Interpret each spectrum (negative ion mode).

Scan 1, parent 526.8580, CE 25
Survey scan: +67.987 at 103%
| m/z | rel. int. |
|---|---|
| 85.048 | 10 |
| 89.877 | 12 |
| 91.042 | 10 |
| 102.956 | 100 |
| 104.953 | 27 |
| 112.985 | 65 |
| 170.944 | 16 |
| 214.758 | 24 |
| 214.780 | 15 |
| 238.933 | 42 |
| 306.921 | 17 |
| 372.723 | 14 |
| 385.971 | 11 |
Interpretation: Likely inorganic or metal-containing ion. RT = 1264 s

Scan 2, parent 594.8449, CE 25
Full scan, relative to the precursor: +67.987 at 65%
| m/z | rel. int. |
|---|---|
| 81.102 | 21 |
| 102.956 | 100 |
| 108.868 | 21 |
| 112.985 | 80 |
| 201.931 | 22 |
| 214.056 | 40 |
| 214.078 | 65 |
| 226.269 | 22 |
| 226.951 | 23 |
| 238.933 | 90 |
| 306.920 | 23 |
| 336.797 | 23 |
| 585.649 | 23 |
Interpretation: Likely inorganic or metal-containing ion. RT = 1264 s

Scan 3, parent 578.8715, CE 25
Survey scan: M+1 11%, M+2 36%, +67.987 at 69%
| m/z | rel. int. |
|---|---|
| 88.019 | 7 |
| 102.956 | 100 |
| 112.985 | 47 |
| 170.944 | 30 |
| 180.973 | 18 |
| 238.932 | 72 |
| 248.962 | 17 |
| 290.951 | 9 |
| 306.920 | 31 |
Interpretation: Likely inorganic or metal-containing ion. RT = 1264 s

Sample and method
Organism: Homo sapiens
Instrument: ABI Sciex 6600 TripleTOF
Material: Cultured cells
Strain: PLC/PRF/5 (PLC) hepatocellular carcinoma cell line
Genotype: wild type
Sample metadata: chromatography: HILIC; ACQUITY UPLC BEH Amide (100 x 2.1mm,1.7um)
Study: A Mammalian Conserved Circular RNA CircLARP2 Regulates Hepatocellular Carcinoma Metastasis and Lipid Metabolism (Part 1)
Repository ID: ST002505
